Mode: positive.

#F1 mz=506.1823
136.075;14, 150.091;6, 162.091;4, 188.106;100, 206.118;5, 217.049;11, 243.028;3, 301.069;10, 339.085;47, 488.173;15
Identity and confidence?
Best ion formula, uncertain: C28H28NO8+. Another ion of the same compound would help confirm this. It comes off at 42.7 min.
Peak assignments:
- m/z 136.075 C8H10NO+
- m/z 150.091 C9H12NO+
- m/z 162.091 C10H12NO+
- m/z 188.106 C12H14NO+
- m/z 217.049 C12H9O4+
- m/z 301.069 C16H13O6+
- m/z 339.085 C19H15O6+

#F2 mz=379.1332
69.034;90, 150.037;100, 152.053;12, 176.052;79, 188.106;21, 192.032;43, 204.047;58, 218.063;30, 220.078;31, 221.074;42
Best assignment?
Best ion formula, uncertain: C18H23N2O5S+. It comes off at 42.5 min.
Peak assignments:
- m/z 69.034 C4H5O+
- m/z 150.037 C8H8NS+
- m/z 152.053 C8H10NS+
- m/z 176.052 C10H10NS+
- m/z 188.106 C12H14NO+
- m/z 192.032 C6H10NO4S+
- m/z 204.047 C11H10NOS+
- m/z 218.063 C12H12NOS+
- m/z 220.078 C12H14NOS+
- m/z 221.074 C11H13N2OS+

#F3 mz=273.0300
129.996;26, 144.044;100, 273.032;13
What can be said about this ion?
Best ion formula, uncertain: C13H9N2O3S+. It comes off at 42.7 min.
Chance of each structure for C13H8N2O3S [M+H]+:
- 0.24 Indolokine A5, O=C(O)c1csc(C(=O)c2c[nH]c3ccccc23)n1
- 0.03 1H-indole-3-carbonyl 1,3-thiazole-4-carboxylate, O=C(OC(=O)c1c[nH]c2ccccc12)c1cscn1
- 0.73 something else
Peak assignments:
- m/z 129.996 C4H4NO2S+
- m/z 144.044 C9H6NO+
- m/z 273.032 precursor

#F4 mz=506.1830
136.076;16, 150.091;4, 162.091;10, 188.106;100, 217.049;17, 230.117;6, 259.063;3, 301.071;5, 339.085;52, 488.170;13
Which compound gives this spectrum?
Best ion formula, uncertain: C28H28NO8+. Another ion of the same compound would help confirm this. It comes off at 42.7 min.
Peak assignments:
- m/z 136.076 C8H10NO+
- m/z 162.091 C10H12NO+
- m/z 188.106 C12H14NO+
- m/z 217.049 C12H9O4+
- m/z 230.117 C14H16NO2+
- m/z 301.071 C16H13O6+
- m/z 339.085 C19H15O6+
- m/z 488.170 C28H26NO7+

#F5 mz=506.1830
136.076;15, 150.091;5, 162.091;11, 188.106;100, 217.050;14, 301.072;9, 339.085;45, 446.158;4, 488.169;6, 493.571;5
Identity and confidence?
Best ion formula, uncertain: C28H28NO8+. Another ion of the same compound would help confirm this. It comes off at 42.6 min.
Peak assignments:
- m/z 136.076 C8H10NO+
- m/z 150.091 C9H12NO+
- m/z 162.091 C10H12NO+
- m/z 188.106 C12H14NO+
- m/z 217.050 C12H9O4+
- m/z 339.085 C19H15O6+
- m/z 488.169 C28H26NO7+

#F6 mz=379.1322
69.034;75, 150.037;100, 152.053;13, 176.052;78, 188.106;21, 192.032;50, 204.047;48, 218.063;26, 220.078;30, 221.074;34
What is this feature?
Best ion formula, uncertain: C18H23N2O5S+. It comes off at 42.8 min.
Peak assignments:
- m/z 69.034 C4H5O+
- m/z 150.037 C8H8NS+
- m/z 152.053 C8H10NS+
- m/z 176.052 C10H10NS+
- m/z 188.106 C12H14NO+
- m/z 192.032 C6H10NO4S+
- m/z 204.047 C11H10NOS+
- m/z 218.063 C12H12NOS+
- m/z 220.078 C12H14NOS+
- m/z 221.074 C11H13N2OS+

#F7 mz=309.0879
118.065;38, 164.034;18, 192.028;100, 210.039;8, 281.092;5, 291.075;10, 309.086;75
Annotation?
Ion C17H13N2O4+, likely [M+H]+ of C17H12N2O4; structure open. It comes off at 42.6 min.
Peak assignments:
- m/z 118.065 C8H8N+
- m/z 164.034 C8H6NO3+
- m/z 192.028 C9H6NO4+
- m/z 281.092 C16H13N2O3+
- m/z 291.075 C17H11N2O3+
- m/z 309.086 precursor

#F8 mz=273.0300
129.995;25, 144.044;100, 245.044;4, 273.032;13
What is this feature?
Best ion formula, uncertain: C13H9N2O3S+. It comes off at 42.7 min.
Chance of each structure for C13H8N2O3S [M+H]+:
- 0.24 Indolokine A5, O=C(O)c1csc(C(=O)c2c[nH]c3ccccc23)n1
- 0.03 1H-indole-3-carbonyl 1,3-thiazole-4-carboxylate, O=C(OC(=O)c1c[nH]c2ccccc12)c1cscn1
- 0.73 something else
Peak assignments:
- m/z 129.995 C4H4NO2S+
- m/z 144.044 C9H6NO+
- m/z 273.032 precursor

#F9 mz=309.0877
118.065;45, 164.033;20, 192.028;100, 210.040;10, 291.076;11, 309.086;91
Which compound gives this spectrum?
Ion C17H13N2O4+, likely [M+H]+ of C17H12N2O4; structure open. It comes off at 42.6 min.
Peak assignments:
- m/z 118.065 C8H8N+
- m/z 164.033 C8H6NO3+
- m/z 192.028 C9H6NO4+
- m/z 291.076 C17H11N2O3+
- m/z 309.086 precursor

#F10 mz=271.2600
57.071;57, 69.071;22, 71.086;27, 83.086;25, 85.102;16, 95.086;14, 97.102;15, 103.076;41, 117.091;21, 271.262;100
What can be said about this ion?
By mass alone: 71.086 C5H11+, 69.071 C5H9+, 57.071 C4H9+. It comes off at 42.7 min.

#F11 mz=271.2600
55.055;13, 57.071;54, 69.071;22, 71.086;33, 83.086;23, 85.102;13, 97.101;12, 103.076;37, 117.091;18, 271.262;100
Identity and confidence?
By mass alone: 71.086 C5H11+, 69.071 C5H9+. It comes off at 42.6 min.

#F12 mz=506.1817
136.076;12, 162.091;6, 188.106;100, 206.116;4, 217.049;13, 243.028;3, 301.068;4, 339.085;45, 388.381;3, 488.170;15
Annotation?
Best ion formula, uncertain: C28H28NO8+. Another ion of the same compound would help confirm this. It comes off at 42.8 min.
Peak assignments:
- m/z 136.076 C8H10NO+
- m/z 162.091 C10H12NO+
- m/z 188.106 C12H14NO+
- m/z 217.049 C12H9O4+
- m/z 339.085 C19H15O6+
- m/z 488.170 C28H26NO7+

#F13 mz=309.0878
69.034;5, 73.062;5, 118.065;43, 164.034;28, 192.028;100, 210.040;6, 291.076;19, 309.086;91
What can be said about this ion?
Ion C17H13N2O4+, likely [M+H]+ of C17H12N2O4; structure open. It comes off at 42.6 min.
Peak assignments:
- m/z 69.034 C4H5O+
- m/z 118.065 C8H8N+
- m/z 164.034 C8H6NO3+
- m/z 192.028 C9H6NO4+
- m/z 291.076 C17H11N2O3+
- m/z 309.086 precursor

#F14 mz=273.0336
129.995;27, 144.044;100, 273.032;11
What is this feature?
[M+H]+ of C13H8N2O3S; a weak lead is Indolokine A5, O=C(O)c1csc(C(=O)c2c[nH]c3ccccc23)n1 or something close to it. Likely class: Indoles and derivatives. It comes off at 42.6 min.
Chance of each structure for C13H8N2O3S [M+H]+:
- 0.28 Indolokine A5, O=C(O)c1csc(C(=O)c2c[nH]c3ccccc23)n1
- 0.72 something else
Peak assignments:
- m/z 129.995 C4H4NO2S+
- m/z 144.044 C9H6NO+
- m/z 273.032 precursor

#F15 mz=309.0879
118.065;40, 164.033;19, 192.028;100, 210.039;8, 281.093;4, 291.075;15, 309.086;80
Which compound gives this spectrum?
Ion C17H13N2O4+, likely [M+H]+ of C17H12N2O4; structure open. It comes off at 42.6 min.
Peak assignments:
- m/z 118.065 C8H8N+
- m/z 164.033 C8H6NO3+
- m/z 192.028 C9H6NO4+
- m/z 281.093 C16H13N2O3+
- m/z 291.075 C17H11N2O3+
- m/z 309.086 precursor

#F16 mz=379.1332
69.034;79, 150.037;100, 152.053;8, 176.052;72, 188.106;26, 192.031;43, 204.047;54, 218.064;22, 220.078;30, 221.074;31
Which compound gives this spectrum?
Best ion formula, uncertain: C18H23N2O5S+. It comes off at 42.6 min.
Peak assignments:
- m/z 69.034 C4H5O+
- m/z 150.037 C8H8NS+
- m/z 152.053 C8H10NS+
- m/z 176.052 C10H10NS+
- m/z 188.106 C12H14NO+
- m/z 204.047 C11H10NOS+
- m/z 218.064 C12H12NOS+
- m/z 220.078 C12H14NOS+
- m/z 221.074 C11H13N2OS+

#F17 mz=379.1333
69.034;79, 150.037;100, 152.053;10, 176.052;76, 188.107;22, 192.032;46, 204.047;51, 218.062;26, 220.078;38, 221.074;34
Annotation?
Best ion formula, uncertain: C18H23N2O5S+. It comes off at 42.6 min.
Peak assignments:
- m/z 69.034 C4H5O+
- m/z 150.037 C8H8NS+
- m/z 152.053 C8H10NS+
- m/z 176.052 C10H10NS+
- m/z 188.107 C12H14NO+
- m/z 192.032 C6H10NO4S+
- m/z 204.047 C11H10NOS+
- m/z 218.062 C12H12NOS+
- m/z 220.078 C12H14NOS+
- m/z 221.074 C11H13N2OS+

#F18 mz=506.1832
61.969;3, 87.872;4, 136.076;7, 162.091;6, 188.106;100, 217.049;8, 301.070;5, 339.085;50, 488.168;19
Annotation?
By mass alone: 136.076 C8H10NO+. Ranked ion formulas (unconfirmed): C28H28NO8+, score 0.14; C23H33NNaO8S+, score 0.14. It comes off at 42.6 min.

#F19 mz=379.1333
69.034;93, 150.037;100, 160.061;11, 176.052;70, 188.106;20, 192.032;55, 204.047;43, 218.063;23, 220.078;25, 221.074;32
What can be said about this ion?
Best ion formula, uncertain: C18H23N2O5S+. It comes off at 42.7 min.
Peak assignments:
- m/z 69.034 C4H5O+
- m/z 150.037 C8H8NS+
- m/z 160.061 C6H10NO4+
- m/z 176.052 C10H10NS+
- m/z 188.106 C12H14NO+
- m/z 192.032 C6H10NO4S+
- m/z 204.047 C11H10NOS+
- m/z 218.063 C12H12NOS+
- m/z 220.078 C12H14NOS+
- m/z 221.074 C11H13N2OS+

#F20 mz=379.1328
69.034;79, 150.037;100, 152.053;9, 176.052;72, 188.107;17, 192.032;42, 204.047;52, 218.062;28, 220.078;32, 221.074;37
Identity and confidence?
Best ion formula, uncertain: C18H23N2O5S+. It comes off at 42.7 min.
Peak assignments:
- m/z 69.034 C4H5O+
- m/z 150.037 C8H8NS+
- m/z 152.053 C8H10NS+
- m/z 176.052 C10H10NS+
- m/z 188.107 C12H14NO+
- m/z 192.032 C6H10NO4S+
- m/z 204.047 C11H10NOS+
- m/z 218.062 C12H12NOS+
- m/z 220.078 C12H14NOS+
- m/z 221.074 C11H13N2OS+

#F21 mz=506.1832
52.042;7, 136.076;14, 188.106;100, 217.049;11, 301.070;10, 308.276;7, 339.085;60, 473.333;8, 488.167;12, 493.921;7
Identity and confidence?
Best ion formula, uncertain: C28H28NO8+. Another ion of the same compound would help confirm this. It comes off at 42.5 min.
Peak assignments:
- m/z 136.076 C8H10NO+
- m/z 188.106 C12H14NO+
- m/z 217.049 C12H9O4+
- m/z 301.070 C16H13O6+
- m/z 339.085 C19H15O6+
- m/z 488.167 C28H26NO7+

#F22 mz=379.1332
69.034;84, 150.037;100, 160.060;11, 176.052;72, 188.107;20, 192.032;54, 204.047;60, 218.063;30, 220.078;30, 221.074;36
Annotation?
Best ion formula, uncertain: C18H23N2O5S+. It comes off at 42.7 min.
Peak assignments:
- m/z 69.034 C4H5O+
- m/z 150.037 C8H8NS+
- m/z 160.060 C6H10NO4+
- m/z 176.052 C10H10NS+
- m/z 188.107 C12H14NO+
- m/z 192.032 C6H10NO4S+
- m/z 204.047 C11H10NOS+
- m/z 218.063 C12H12NOS+
- m/z 220.078 C12H14NOS+
- m/z 221.074 C11H13N2OS+

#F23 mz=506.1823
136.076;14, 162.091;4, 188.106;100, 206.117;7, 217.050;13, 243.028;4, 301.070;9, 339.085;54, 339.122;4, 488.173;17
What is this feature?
Best ion formula, uncertain: C28H28NO8+. Another ion of the same compound would help confirm this. It comes off at 42.7 min.
Peak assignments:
- m/z 136.076 C8H10NO+
- m/z 162.091 C10H12NO+
- m/z 188.106 C12H14NO+
- m/z 206.117 C12H16NO2+
- m/z 217.050 C12H9O4+
- m/z 301.070 C16H13O6+
- m/z 339.085 C19H15O6+

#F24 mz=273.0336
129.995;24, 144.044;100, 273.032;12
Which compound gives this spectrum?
[M+H]+ of C13H8N2O3S, probably Indolokine A5, O=C(O)c1csc(C(=O)c2c[nH]c3ccccc23)n1. Likely class: Indoles and derivatives. It comes off at 42.6 min.
Chance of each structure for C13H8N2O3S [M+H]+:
- 0.73 Indolokine A5, O=C(O)c1csc(C(=O)c2c[nH]c3ccccc23)n1
- 0.03 1H-indole-3-carbonyl 1,3-thiazole-4-carboxylate, O=C(OC(=O)c1c[nH]c2ccccc12)c1cscn1
- 0.24 something else
Peak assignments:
- m/z 129.995 C4H4NO2S+
- m/z 144.044 C9H6NO+
- m/z 273.032 precursor

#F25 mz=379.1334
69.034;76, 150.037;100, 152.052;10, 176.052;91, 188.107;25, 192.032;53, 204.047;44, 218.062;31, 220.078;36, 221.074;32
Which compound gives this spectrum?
Best ion formula, uncertain: C18H23N2O5S+. It comes off at 42.6 min.
Peak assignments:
- m/z 69.034 C4H5O+
- m/z 150.037 C8H8NS+
- m/z 152.052 C8H10NS+
- m/z 176.052 C10H10NS+
- m/z 188.107 C12H14NO+
- m/z 192.032 C6H10NO4S+
- m/z 204.047 C11H10NOS+
- m/z 218.062 C12H12NOS+
- m/z 220.078 C12H14NOS+
- m/z 221.074 C11H13N2OS+

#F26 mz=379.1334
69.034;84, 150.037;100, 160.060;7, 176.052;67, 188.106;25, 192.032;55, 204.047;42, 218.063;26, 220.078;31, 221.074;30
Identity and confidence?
Best ion formula, uncertain: C18H23N2O5S+. It comes off at 42.6 min.
Peak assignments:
- m/z 69.034 C4H5O+
- m/z 150.037 C8H8NS+
- m/z 160.060 C6H10NO4+
- m/z 176.052 C10H10NS+
- m/z 188.106 C12H14NO+
- m/z 192.032 C6H10NO4S+
- m/z 204.047 C11H10NOS+
- m/z 218.063 C12H12NOS+
- m/z 220.078 C12H14NOS+
- m/z 221.074 C11H13N2OS+

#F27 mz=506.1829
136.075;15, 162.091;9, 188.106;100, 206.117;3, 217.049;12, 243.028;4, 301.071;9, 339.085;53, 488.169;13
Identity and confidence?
Best ion formula, uncertain: C28H28NO8+. Another ion of the same compound would help confirm this. It comes off at 42.7 min.
Peak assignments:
- m/z 136.075 C8H10NO+
- m/z 162.091 C10H12NO+
- m/z 188.106 C12H14NO+
- m/z 217.049 C12H9O4+
- m/z 301.071 C16H13O6+
- m/z 339.085 C19H15O6+
- m/z 488.169 C28H26NO7+

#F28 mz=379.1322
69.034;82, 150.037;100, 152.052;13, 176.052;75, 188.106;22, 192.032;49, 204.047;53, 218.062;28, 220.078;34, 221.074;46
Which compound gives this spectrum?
Best ion formula, uncertain: C18H23N2O5S+. It comes off at 42.8 min.
Peak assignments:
- m/z 69.034 C4H5O+
- m/z 150.037 C8H8NS+
- m/z 152.052 C8H10NS+
- m/z 176.052 C10H10NS+
- m/z 188.106 C12H14NO+
- m/z 192.032 C6H10NO4S+
- m/z 204.047 C11H10NOS+
- m/z 218.062 C12H12NOS+
- m/z 220.078 C12H14NOS+
- m/z 221.074 C11H13N2OS+

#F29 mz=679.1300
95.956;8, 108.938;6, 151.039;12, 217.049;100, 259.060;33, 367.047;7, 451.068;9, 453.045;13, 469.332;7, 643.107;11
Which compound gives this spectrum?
Neutral losses: 2 H2O to 643.107. Ranked ion formulas (unconfirmed): C31H28NaO16+, score 0.08. It comes off at 42.8 min.

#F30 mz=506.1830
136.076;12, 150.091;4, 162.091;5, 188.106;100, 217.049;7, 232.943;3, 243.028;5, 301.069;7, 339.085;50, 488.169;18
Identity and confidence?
Best ion formula, uncertain: C28H28NO8+. Another ion of the same compound would help confirm this. It comes off at 42.6 min.
Peak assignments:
- m/z 136.076 C8H10NO+
- m/z 162.091 C10H12NO+
- m/z 188.106 C12H14NO+
- m/z 217.049 C12H9O4+
- m/z 243.028 C13H7O5+
- m/z 301.069 C16H13O6+
- m/z 339.085 C19H15O6+
- m/z 488.169 C28H26NO7+

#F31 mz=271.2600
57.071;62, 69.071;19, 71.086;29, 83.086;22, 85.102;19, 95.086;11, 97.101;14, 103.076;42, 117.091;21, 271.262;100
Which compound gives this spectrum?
By mass alone: 71.086 C5H11+, 69.071 C5H9+. It comes off at 42.6 min.

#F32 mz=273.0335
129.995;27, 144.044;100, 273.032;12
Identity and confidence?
[M+H]+ of C13H8N2O3S; a weak lead is Indolokine A5, O=C(O)c1csc(C(=O)c2c[nH]c3ccccc23)n1 or something close to it. Likely class: Indoles and derivatives. It comes off at 42.7 min.
Chance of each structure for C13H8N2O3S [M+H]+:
- 0.28 Indolokine A5, O=C(O)c1csc(C(=O)c2c[nH]c3ccccc23)n1
- 0.72 something else
Peak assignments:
- m/z 129.995 C4H4NO2S+
- m/z 144.044 C9H6NO+
- m/z 273.032 precursor

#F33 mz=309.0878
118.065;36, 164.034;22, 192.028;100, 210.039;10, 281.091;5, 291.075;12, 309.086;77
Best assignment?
Ion C17H13N2O4+, likely [M+H]+ of C17H12N2O4; structure open. It comes off at 42.5 min.
Peak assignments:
- m/z 118.065 C8H8N+
- m/z 164.034 C8H6NO3+
- m/z 192.028 C9H6NO4+
- m/z 281.091 C16H13N2O3+
- m/z 291.075 C17H11N2O3+
- m/z 309.086 precursor

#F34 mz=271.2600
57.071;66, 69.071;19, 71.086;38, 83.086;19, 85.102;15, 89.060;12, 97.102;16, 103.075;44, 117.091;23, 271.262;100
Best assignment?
By mass alone: 71.086 C5H11+, 69.071 C5H9+. It comes off at 42.6 min.

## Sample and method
Sample origin: Streptomyces coelicolor
Acquired on: Diones UltiMate 3000
Preparation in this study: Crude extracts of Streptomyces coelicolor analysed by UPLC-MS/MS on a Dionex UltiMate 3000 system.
Title: Streptomyces data August 2019
Repository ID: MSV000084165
